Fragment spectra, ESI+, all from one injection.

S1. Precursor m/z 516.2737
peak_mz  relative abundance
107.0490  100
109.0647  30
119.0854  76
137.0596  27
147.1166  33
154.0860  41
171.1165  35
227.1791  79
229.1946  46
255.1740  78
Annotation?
Ion formula probably C32H38NO5+. This ion alone may not settle the call. Eluted at 6.6 min.
Assigned peaks: 107.0490 C7H7O+; 109.0647 C7H9O+; 119.0854 C9H11+; 137.0596 C8H9O2+; 147.1166 C11H15+; 154.0860 C8H12NO2+; 171.1165 C13H15+; 227.1791 C17H23+; 229.1946 C17H25+; 255.1740 C18H23O+

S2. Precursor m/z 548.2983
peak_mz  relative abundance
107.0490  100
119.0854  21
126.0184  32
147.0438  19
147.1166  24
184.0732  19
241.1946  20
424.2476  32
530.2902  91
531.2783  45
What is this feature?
C33H42NO6+; most likely C33H41NO6 as [M+H]+. No structure assigned. This scan alone may not settle the call. Eluted at 6.7 min.
Assigned peaks: 107.0490 C7H7O+; 119.0854 C9H11+; 126.0184 C5H4NO3+; 147.0438 C9H7O2+; 147.1166 C11H15+; 184.0732 C9H12O4+•; 241.1946 C18H25+; 424.2476 C26H34NO4+; 530.2902 C33H40NO5+ (H2O lost)

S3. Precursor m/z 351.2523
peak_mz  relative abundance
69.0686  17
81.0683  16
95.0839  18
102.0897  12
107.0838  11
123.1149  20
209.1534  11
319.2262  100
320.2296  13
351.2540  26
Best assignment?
A weak lead: MG 18:4, C21H34O4, [M+H]+. This scan alone may not settle the call. Eluted at 6.7 min.
Assigned peaks: 209.1534 C13H21O2+; 319.2262 C20H31O3+ (CH4O lost); 351.2540 precursor

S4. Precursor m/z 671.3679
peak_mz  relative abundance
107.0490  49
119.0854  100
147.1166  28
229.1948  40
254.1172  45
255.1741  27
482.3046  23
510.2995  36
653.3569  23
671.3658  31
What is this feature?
Candidate ion formulas, none certain: C40H51N2O7+ 0.53. If right, neutral C40H50N2O7, [M+H]+. Assuming C40H51N2O7+: peaks explained: 653.3569 C40H49N2O6+, 510.2995 C34H40NO3+, 482.3046 C33H40NO2+, 255.1741 C18H23O+, 254.1172 C16H16NO2+, 229.1948 C17H25+, 147.1166 C11H15+, 119.0854 C9H11+, 107.0490 C7H7O+. Mass differences fit H2O to 653.3569. Eluted at 6.7 min.

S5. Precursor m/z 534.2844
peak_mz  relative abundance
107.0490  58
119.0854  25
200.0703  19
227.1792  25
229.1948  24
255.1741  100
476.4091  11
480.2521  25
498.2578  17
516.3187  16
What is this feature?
Ion formula probably C32H40NO6+. This scan alone may not settle the call. Eluted at 6.7 min.
Assigned peaks: 107.0490 C7H7O+; 119.0854 C9H11+; 200.0703 C12H10NO2+; 227.1792 C17H23+; 229.1948 C17H25+; 255.1741 C18H23O+; 480.2521 C32H34NO3+ (3 H2O lost)

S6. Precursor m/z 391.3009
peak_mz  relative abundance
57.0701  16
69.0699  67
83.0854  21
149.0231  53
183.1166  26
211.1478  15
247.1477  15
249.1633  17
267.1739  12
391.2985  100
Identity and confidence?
Fragments with one fitting formula: 83.0854 C6H11+, 69.0699 C5H9+, 57.0701 C4H9+. Eluted at 6.8 min.

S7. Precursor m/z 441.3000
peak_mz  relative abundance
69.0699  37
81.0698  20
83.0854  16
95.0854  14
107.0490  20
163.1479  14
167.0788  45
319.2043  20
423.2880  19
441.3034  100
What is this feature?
Fragments with one fitting formula: 163.1479 C12H19+, 107.0490 C7H7O+, 95.0854 C7H11+, 83.0854 C6H11+, 81.0698 C6H9+, 69.0699 C5H9+. Eluted at 6.9 min.

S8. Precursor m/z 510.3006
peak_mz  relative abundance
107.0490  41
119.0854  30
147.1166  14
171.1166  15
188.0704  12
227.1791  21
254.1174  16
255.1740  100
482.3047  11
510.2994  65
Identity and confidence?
Ion formula probably C34H40NO3+. This ion alone may not settle the call. Eluted at 6.9 min.
Assigned peaks: 107.0490 C7H7O+; 119.0854 C9H11+; 147.1166 C11H15+; 171.1166 C13H15+; 188.0704 C11H10NO2+; 227.1791 C17H23+; 254.1174 C16H16NO2+; 255.1740 C18H23O+; 482.3047 C33H40NO2+ (CO lost); 510.2994 precursor

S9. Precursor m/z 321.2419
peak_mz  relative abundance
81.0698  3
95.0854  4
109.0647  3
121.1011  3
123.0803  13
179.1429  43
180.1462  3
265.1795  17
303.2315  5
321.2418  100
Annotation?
A weak lead: FA 20:4;O, C20H32O3, [M+H]+. Eluted at 6.9 min.
Assigned peaks: 81.0698 C6H9+; 95.0854 C7H11+; 109.0647 C7H9O+; 123.0803 C8H11O+; 179.1429 C12H19O+; 265.1795 C16H25O3+ (C4H8 lost); 303.2315 C20H31O2+ (H2O lost); 321.2418 precursor

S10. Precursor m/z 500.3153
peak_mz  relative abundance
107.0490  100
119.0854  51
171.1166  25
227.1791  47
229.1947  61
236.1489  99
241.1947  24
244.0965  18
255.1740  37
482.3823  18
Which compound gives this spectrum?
Candidate ion formulas, none certain: C25H46N3O5S+ 0.30. Fragments with one fitting formula: 171.1166 C13H15+, 119.0854 C9H11+, 107.0490 C7H7O+. Eluted at 6.9 min.

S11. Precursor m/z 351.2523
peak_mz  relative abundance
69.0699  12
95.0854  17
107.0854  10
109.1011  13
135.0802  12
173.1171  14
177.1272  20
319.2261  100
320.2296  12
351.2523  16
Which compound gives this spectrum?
C21H35O4+; most likely C21H34O4 as [M+H]+. No structure assigned. Eluted at 6.9 min.
Assigned peaks: 69.0699 C5H9+; 95.0854 C7H11+; 107.0854 C8H11+; 109.1011 C8H13+; 135.0802 C9H11O+; 173.1171 C9H17O3+; 177.1272 C12H17O+; 319.2261 C20H31O3+ (CH4O lost); 351.2523 precursor

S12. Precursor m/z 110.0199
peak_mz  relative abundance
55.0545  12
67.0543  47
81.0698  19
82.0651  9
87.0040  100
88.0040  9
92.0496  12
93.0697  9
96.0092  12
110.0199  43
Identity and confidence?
No confident match or formula. Eluted at 6.9 min.

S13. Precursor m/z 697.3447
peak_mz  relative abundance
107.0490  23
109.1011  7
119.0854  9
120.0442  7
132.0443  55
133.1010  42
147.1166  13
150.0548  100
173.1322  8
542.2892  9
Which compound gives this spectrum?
Candidate ion formulas, none certain: C34H54N2O11P+ 0.17. Fragments with one fitting formula: 173.1322 C13H17+, 147.1166 C11H15+, 133.1010 C10H13+, 119.0854 C9H11+, 109.1011 C8H13+, 107.0490 C7H7O+. Eluted at 7.0 min.

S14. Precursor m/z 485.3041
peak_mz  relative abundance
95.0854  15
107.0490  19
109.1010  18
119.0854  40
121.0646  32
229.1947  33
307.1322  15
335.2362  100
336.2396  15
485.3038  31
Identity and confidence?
Candidate ion formulas, none certain: C33H41O3+ 0.58; C25H45N2O5S+ 0.42. If right, neutral C33H40O3, [M+H]+. Assuming C33H41O3+: main product ions: 335.2362 C24H31O+, 307.1322 C20H19O3+, 229.1947 C17H25+, 121.0646 C8H9O+, 119.0854 C9H11+, 109.1010 C8H13+, 107.0490 C7H7O+, 95.0854 C7H11+. Eluted at 7.0 min.

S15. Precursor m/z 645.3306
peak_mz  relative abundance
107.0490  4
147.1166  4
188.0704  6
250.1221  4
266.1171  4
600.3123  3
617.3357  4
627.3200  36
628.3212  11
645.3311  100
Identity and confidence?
Mass differences fit H2O to 627.3200. Fragments with one fitting formula: 147.1166 C11H15+, 107.0490 C7H7O+. Eluted at 7.0 min.

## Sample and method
Organism: Alternaria
Acquired on: Q Exactive
Preparation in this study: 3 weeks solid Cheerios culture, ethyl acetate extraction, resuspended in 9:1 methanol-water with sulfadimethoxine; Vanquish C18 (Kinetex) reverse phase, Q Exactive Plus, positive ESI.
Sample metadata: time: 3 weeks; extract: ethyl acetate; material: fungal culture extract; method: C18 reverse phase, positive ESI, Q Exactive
Dataset: Chemical and Genetic Fungal Diversity
